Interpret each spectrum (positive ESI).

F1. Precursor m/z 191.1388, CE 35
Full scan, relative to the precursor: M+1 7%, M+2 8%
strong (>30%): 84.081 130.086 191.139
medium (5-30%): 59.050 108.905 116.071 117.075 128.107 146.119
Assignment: Likely 2-amino-6-(2-hydroxyethylamino)hexanoic acid, NC(CCCCNCCO)C(=O)O (C8H18N2O3, [M+H]+). It comes off at 685 s.
Fragment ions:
191.139 C8H19N2O3+ precursor
130.086 C6H12NO2+ (piece *CCCCC(N)C(=O)O)
128.107 C7H14NO+
116.071 C5H10NO2+ (piece *CCCC(N)C(=O)O)
84.081 C5H10N+
59.050 C3H7O+
Structure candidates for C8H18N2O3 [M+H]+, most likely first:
0.73 2-amino-6-(2-hydroxyethylamino)hexanoic acid, NC(CCCCNCCO)C(=O)O
0.27 not listed

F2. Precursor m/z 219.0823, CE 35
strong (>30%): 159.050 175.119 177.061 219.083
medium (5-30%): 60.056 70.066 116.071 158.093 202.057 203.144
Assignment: Low-mass fragments fit 116.071 C5H10NO2+, 70.066 C4H8N+. The spectrum may be mixed. It comes off at 783 s.

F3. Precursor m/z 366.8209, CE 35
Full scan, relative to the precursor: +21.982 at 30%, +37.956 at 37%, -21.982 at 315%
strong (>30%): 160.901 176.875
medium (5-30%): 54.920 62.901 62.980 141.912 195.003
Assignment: Likely inorganic or metal-containing ion. It comes off at 1122 s.

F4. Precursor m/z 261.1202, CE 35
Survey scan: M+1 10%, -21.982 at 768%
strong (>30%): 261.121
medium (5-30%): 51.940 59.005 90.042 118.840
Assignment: The ion is C12H18N2NaO3+. Another ion of the same compound would help confirm this. It comes off at 1629 s.

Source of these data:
Source: Mus musculus
Mass spectrometer: Thermo Q Exactive Orbitrap
Run details: treatment: 13C-glucose infusion of dam for 3 hours; genotype: wild type dam; time: embryonic day 12; health: normal pregnancy (euglycemic); material: fetal brain
Data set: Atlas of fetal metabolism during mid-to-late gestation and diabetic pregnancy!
